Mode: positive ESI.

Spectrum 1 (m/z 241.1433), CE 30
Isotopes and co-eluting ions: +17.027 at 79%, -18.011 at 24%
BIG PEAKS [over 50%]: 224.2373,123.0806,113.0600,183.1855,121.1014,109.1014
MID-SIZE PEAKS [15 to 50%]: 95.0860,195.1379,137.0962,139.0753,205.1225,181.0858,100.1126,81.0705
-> Mass differences fit 2 H2O to 205.1225, CH2O2 to 195.1379, C5H8O4 to 109.1014, C6H10O4 to 95.0860. Low-mass fragments fit 137.0962 C9H13O+, 123.0806 C8H11O+, 121.1014 C9H13+, 113.0600 C6H9O2+, 109.1014 C8H13+, 100.1126 C6H14N+, 95.0860 C7H11+, 81.0705 C6H9+. Elutes at 1.4 min.

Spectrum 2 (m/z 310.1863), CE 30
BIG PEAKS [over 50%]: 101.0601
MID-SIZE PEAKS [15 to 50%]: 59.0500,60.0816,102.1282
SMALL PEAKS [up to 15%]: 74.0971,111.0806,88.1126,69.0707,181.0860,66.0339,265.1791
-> Low-mass fragments fit 102.1282 C6H16N+, 101.0601 C5H9O2+, 88.1126 C5H14N+, 74.0971 C4H12N+. Elutes at 0.5 min.

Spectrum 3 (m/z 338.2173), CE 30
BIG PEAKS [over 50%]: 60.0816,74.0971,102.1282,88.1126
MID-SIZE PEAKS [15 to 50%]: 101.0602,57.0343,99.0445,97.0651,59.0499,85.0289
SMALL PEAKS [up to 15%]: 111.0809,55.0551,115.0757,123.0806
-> Low-mass fragments fit 123.0806 C8H11O+, 115.0757 C6H11O2+, 111.0809 C7H11O+, 102.1282 C6H16N+, 101.0602 C5H9O2+, 99.0445 C5H7O2+, 97.0651 C6H9O+, 88.1126 C5H14N+, 85.0289 C4H5O2+, 74.0971 C4H12N+, 59.0499 C3H7O+. Possible markers: 85.0289 (the acylcarnitine marker). The spectrum may be mixed. Elutes at 0.4 min.

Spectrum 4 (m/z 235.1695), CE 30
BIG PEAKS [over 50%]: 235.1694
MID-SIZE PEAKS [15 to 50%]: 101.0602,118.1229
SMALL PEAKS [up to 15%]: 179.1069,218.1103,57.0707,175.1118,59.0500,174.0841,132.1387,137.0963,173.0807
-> Likely formula C15H22O2 ([M+H]+, ion C15H23O2+). Elutes at 1.0 min.
Peak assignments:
  235.1694 = precursor
  179.1069 = C11H15O2+ loss of C4H8
  175.1118 = C12H15O+ loss of C3H8O
  137.0963 = C9H13O+ loss of C6H10O
  101.0602 = C5H9O2+
  59.0500 = C3H7O+
  57.0707 = C4H9+

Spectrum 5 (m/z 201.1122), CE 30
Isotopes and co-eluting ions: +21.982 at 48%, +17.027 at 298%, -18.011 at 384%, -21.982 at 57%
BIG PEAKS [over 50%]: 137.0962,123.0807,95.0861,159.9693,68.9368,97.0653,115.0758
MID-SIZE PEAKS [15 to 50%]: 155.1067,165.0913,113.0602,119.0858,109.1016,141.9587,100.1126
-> Mass differences fit 2 H2O to 165.0913, CH2O2 to 155.1067, CH2O2 + H2O to 137.0962. Low-mass fragments fit 155.1067 C9H15O2+, 137.0962 C9H13O+, 123.0807 C8H11O+, 115.0758 C6H11O2+, 113.0602 C6H9O2+, 109.1016 C8H13+, 97.0653 C6H9O+, 95.0861 C7H11+. Elutes at 1.2 min.

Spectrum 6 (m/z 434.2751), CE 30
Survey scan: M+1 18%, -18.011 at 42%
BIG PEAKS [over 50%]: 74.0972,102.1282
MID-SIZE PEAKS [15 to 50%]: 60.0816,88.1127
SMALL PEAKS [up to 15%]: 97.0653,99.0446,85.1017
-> Low-mass fragments fit 102.1282 C6H16N+, 99.0446 C5H7O2+, 97.0653 C6H9O+, 88.1127 C5H14N+, 74.0972 C4H12N+. Elutes at 1.0 min.

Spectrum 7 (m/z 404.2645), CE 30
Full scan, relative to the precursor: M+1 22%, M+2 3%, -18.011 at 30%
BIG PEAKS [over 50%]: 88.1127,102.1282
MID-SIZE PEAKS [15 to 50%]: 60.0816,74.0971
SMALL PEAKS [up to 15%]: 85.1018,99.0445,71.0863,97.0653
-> Low-mass fragments fit 102.1282 C6H16N+, 99.0445 C5H7O2+, 97.0653 C6H9O+, 88.1127 C5H14N+, 85.1018 C6H13+, 74.0971 C4H12N+, 71.0863 C5H11+. Elutes at 1.5 min.

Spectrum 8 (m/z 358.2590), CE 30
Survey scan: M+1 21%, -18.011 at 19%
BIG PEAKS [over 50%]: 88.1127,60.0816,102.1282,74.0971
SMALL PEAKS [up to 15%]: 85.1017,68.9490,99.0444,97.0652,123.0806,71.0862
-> Best ion formula, uncertain: C19H36NO5+. Elutes at 1.3 min.
Peak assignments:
  123.0806 = C8H11O+
  102.1282 = C6H16N+
  99.0444 = C5H7O2+
  97.0652 = C6H9O+
  88.1127 = C5H14N+
  85.1017 = C6H13+
  74.0971 = C4H12N+
  71.0862 = C5H11+
  60.0816 = C3H10N+

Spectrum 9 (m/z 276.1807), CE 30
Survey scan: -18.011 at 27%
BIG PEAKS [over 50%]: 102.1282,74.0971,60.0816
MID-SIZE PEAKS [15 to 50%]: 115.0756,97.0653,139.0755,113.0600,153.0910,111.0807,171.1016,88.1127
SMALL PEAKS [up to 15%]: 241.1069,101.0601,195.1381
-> Best ion formula, uncertain: C13H26NO5+. Elutes at 0.2 min.
Peak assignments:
  195.1381 = C12H19O2+ loss of CH7NO3
  171.1016 = C9H15O3+
  139.0755 = C8H11O2+
  115.0756 = C6H11O2+
  113.0600 = C6H9O2+
  111.0807 = C7H11O+
  102.1282 = C6H16N+
  101.0601 = C5H9O2+
  97.0653 = C6H9O+
  88.1127 = C5H14N+
  74.0971 = C4H12N+
  60.0816 = C3H10N+

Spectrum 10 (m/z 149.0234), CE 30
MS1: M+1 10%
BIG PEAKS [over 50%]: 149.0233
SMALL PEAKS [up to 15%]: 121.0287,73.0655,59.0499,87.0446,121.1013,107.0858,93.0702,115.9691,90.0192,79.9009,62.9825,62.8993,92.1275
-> Composition C8H5O3+; not identified further. May be an in-source fragment. Elutes at 1.0 min.

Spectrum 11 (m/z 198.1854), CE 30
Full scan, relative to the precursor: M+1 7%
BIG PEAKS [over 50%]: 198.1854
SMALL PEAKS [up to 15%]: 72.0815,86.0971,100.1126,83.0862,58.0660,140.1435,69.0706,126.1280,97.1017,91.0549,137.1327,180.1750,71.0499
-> Likely formula C12H23NO ([M+H]+, ion C12H24NO+). Elutes at 1.2 min.
Peak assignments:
  198.1854 = precursor
  180.1750 = C12H22N+ loss of H2O
  140.1435 = C9H18N+ loss of C3H6O
  137.1327 = C10H17+ loss of C2H7NO
  126.1280 = C8H16N+ loss of C4H8O
  100.1126 = C6H14N+ loss of C6H10O
  97.1017 = C7H13+
  91.0549 = C7H7+
  86.0971 = C5H12N+
  83.0862 = C6H11+
  72.0815 = C4H10N+
  71.0499 = C4H7O+
  69.0706 = C5H9+
  58.0660 = C3H8N+

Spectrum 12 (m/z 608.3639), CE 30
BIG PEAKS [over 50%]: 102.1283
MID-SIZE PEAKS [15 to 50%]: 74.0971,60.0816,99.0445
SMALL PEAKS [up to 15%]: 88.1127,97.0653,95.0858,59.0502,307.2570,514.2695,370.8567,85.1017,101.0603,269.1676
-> Low-mass fragments fit 102.1283 C6H16N+, 101.0603 C5H9O2+, 99.0445 C5H7O2+, 97.0653 C6H9O+, 95.0858 C7H11+, 88.1127 C5H14N+, 85.1017 C6H13+, 74.0971 C4H12N+. The spectrum may be mixed. Elutes at 1.5 min.

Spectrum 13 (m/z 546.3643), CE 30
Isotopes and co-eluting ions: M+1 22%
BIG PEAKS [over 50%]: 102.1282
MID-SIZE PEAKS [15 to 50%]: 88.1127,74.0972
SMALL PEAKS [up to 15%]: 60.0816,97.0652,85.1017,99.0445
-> Formula candidates: C28H52NO9+ 0.76. Under C28H52NO9+: fragment formulas: 99.0445 C5H7O2+, 97.0652 C6H9O+, 85.1017 C6H13+. Elutes at 0.5 min.

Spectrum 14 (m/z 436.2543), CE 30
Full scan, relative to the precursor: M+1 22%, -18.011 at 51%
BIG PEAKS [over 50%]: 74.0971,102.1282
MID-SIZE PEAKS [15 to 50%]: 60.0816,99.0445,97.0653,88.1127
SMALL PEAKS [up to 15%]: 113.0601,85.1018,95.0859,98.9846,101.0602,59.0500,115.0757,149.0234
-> Best ion formula, uncertain: C20H38NO9+. The call may need more than this one scan. Elutes at 0.7 min.
Peak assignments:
  149.0234 = C8H5O3+
  115.0757 = C6H11O2+
  113.0601 = C6H9O2+
  101.0602 = C5H9O2+
  99.0445 = C5H7O2+
  97.0653 = C6H9O+
  95.0859 = C7H11+
  85.1018 = C6H13+
  59.0500 = C3H7O+

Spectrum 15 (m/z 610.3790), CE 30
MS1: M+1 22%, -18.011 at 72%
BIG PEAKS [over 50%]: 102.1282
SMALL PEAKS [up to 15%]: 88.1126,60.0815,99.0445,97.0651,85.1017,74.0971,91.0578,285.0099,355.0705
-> Formula candidates: C29H56NO12+ 0.61; C33H56NO7S+ 0.18. Under C29H56NO12+: main product ions: 285.0099 C7H9O12+, 99.0445 C5H7O2+, 97.0651 C6H9O+, 85.1017 C6H13+. Elutes at 0.7 min.

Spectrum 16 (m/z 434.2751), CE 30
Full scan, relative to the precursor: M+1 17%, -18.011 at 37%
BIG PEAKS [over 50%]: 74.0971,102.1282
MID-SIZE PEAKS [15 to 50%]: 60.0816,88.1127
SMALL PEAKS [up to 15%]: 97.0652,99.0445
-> Low-mass fragments fit 102.1282 C6H16N+, 97.0652 C6H9O+, 88.1127 C5H14N+, 74.0971 C4H12N+. Elutes at 1.5 min.

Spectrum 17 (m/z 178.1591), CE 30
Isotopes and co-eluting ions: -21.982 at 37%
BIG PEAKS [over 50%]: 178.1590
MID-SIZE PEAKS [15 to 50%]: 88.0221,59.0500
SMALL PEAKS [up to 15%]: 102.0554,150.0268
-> Best ion formula, uncertain: C12H20N+. The call may need more than this one scan. Elutes at 0.5 min.

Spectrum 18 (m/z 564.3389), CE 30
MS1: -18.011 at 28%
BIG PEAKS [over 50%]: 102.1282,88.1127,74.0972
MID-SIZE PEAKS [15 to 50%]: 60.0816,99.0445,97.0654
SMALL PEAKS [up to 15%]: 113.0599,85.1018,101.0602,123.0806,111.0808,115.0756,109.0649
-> Formula candidates: C27H50NO11+ 0.67. Under C27H50NO11+: main product ions: 123.0806 C8H11O+, 115.0756 C6H11O2+, 113.0599 C6H9O2+, 111.0808 C7H11O+, 109.0649 C7H9O+, 101.0602 C5H9O2+, 99.0445 C5H7O2+, 97.0654 C6H9O+, 85.1018 C6H13+. Elutes at 0.3 min.

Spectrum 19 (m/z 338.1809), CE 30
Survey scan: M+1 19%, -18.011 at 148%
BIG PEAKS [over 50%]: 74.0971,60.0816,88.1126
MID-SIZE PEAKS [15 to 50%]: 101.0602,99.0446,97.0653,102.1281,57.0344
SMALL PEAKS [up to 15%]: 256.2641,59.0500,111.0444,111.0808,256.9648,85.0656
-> Best ion formula, uncertain: C14H28NO8+. Elutes at 0.5 min.
Peak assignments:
  111.0808 = C7H11O+
  111.0444 = C6H7O2+
  101.0602 = C5H9O2+
  99.0446 = C5H7O2+
  97.0653 = C6H9O+
  85.0656 = C5H9O+
  59.0500 = C3H7O+
  57.0344 = C3H5O+

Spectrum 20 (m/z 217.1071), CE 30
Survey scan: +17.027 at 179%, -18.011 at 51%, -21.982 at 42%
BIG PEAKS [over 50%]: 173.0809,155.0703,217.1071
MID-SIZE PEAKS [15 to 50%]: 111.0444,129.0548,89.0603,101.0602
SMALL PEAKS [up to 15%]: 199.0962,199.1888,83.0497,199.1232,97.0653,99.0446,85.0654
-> Tentatively Lactone G (AA-DEG), O=C1CCCCC(=O)OCCOCCO1 or a related isomer (C10H16O5, [M+H]+). Elutes at 1.5 min.
Peak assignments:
  217.1071 = precursor
  199.0962 = C10H15O4+ loss of H2O
  173.0809 = C8H13O4+ loss of C2H4O
  155.0703 = C8H11O3+ loss of C2H6O2
  129.0548 = C6H9O3+ loss of C4H8O2
  111.0444 = C6H7O2+
  101.0602 = C5H9O2+
  99.0446 = C5H7O2+
  97.0653 = C6H9O+
  89.0603 = C4H9O2+
  85.0654 = C5H9O+
  83.0497 = C5H7O+
Chance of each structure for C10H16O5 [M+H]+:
  Lactone G (AA-DEG), O=C1CCCCC(=O)OCCOCCO1 (0.30)
  none of these (0.70)

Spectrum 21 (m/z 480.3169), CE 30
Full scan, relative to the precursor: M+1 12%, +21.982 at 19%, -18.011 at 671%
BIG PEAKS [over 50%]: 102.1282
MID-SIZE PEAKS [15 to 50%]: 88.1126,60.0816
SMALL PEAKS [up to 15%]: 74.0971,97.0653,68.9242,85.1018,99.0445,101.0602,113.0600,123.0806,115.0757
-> Formula candidates: C23H46NO9+ 0.75. Under C23H46NO9+: main product ions: 123.0806 C8H11O+, 115.0757 C6H11O2+, 113.0600 C6H9O2+, 101.0602 C5H9O2+, 99.0445 C5H7O2+, 97.0653 C6H9O+, 85.1018 C6H13+. Elutes at 0.7 min.

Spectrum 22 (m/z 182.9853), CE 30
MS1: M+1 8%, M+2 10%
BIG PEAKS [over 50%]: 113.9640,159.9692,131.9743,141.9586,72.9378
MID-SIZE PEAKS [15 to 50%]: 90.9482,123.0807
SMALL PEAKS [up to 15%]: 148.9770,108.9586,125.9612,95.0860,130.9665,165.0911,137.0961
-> Reads as inorganic or metal-containing ion. Elutes at 0.2 min.

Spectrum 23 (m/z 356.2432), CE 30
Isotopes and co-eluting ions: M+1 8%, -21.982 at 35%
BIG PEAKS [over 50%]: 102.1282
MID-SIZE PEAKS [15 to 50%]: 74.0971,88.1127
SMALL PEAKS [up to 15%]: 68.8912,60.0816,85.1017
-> Best ion formula, uncertain: C19H34NO5+. Elutes at 0.4 min.
Peak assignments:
  102.1282 = C6H16N+
  88.1127 = C5H14N+
  85.1017 = C6H13+
  74.0971 = C4H12N+
  60.0816 = C3H10N+
Chance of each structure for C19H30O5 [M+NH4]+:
  Dodecyl gallate, CCCCCCCCCCCCOC(=O)c1cc(O)c(O)c(O)c1 (0.18)
  none of these (0.82)

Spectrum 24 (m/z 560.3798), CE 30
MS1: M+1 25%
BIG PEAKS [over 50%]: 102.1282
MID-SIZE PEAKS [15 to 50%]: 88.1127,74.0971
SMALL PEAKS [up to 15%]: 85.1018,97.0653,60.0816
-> Formula candidates: C29H54NO9+ 0.86. Under C29H54NO9+: assigned ions: 102.1282 C6H16N+, 97.0653 C6H9O+, 88.1127 C5H14N+, 85.1018 C6H13+, 74.0971 C4H12N+, 60.0816 C3H10N+. Elutes at 1.1 min.

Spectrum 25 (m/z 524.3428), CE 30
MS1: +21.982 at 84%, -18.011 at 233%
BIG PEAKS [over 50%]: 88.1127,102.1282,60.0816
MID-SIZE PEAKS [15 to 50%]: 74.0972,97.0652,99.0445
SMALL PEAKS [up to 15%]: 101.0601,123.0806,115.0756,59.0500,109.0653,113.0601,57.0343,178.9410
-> Low-mass fragments fit 123.0806 C8H11O+, 115.0756 C6H11O2+, 113.0601 C6H9O2+, 109.0653 C7H9O+, 102.1282 C6H16N+, 101.0601 C5H9O2+, 99.0445 C5H7O2+, 97.0652 C6H9O+, 88.1127 C5H14N+, 74.0972 C4H12N+. Elutes at 1.4 min.

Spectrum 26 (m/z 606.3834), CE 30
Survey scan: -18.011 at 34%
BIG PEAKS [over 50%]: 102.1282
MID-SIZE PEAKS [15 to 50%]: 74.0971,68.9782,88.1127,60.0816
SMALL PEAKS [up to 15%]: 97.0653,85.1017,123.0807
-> Low-mass fragments fit 123.0807 C8H11O+, 102.1282 C6H16N+, 97.0653 C6H9O+, 88.1127 C5H14N+, 85.1017 C6H13+, 74.0971 C4H12N+. Elutes at 0.5 min.

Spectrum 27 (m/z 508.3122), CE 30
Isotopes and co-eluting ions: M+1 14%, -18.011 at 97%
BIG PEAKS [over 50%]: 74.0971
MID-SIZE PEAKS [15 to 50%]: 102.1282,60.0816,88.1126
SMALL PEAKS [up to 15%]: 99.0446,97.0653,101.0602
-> Best ion formula, uncertain: C24H46NO10+. The call may need more than this one scan. Elutes at 0.3 min.
Peak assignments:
  101.0602 = C5H9O2+
  99.0446 = C5H7O2+
  97.0653 = C6H9O+

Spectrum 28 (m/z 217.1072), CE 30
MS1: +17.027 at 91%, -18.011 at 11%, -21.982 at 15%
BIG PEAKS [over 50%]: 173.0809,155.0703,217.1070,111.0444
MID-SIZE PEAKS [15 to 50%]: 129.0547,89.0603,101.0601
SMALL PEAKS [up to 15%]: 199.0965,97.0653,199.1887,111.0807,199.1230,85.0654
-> Tentatively Lactone G (AA-DEG), O=C1CCCCC(=O)OCCOCCO1 or a related isomer (C10H16O5, [M+H]+). Elutes at 0.3 min.
Peak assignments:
  217.1070 = precursor
  199.0965 = C10H15O4+ loss of H2O
  173.0809 = C8H13O4+ loss of C2H4O
  155.0703 = C8H11O3+ loss of C2H6O2
  129.0547 = C6H9O3+ loss of C4H8O2
  111.0807 = C7H11O+
  111.0444 = C6H7O2+
  101.0601 = C5H9O2+
  97.0653 = C6H9O+
  89.0603 = C4H9O2+
  85.0654 = C5H9O+
Chance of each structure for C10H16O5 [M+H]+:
  Lactone G (AA-DEG), O=C1CCCCC(=O)OCCOCCO1 (0.30)
  none of these (0.70)

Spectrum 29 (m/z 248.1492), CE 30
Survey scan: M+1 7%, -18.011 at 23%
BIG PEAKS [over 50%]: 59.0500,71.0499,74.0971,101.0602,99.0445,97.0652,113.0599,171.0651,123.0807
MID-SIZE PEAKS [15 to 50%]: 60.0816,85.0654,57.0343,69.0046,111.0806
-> Best ion formula, uncertain: C11H22NO5+. Elutes at 0.7 min.
Peak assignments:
  171.0651 = C8H11O4+ loss of C3H11NO
  123.0807 = C8H11O+
  113.0599 = C6H9O2+
  111.0806 = C7H11O+
  101.0602 = C5H9O2+
  99.0445 = C5H7O2+
  97.0652 = C6H9O+
  85.0654 = C5H9O+
  71.0499 = C4H7O+
  59.0500 = C3H7O+
  57.0343 = C3H5O+

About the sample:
Organism: Homo sapiens
MS platform: Thermo Q Exactive Orbitrap
Material: pancreatic cancer cells
Extract: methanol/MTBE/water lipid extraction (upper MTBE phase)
Strain: MiaPaCa-2
This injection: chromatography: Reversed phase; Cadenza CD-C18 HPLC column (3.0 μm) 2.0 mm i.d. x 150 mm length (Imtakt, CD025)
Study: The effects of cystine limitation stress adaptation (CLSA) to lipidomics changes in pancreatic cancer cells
